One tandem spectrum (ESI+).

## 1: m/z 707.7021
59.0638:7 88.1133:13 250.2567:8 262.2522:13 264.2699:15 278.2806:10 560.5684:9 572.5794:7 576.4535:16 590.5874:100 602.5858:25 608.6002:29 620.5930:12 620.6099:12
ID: Candidate ion formulas, none certain: C45H91N2O3+ (score 0.16, explains 40%). It comes off at 8.1 min.

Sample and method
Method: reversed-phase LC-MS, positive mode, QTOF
Run type: pooled QC
Study: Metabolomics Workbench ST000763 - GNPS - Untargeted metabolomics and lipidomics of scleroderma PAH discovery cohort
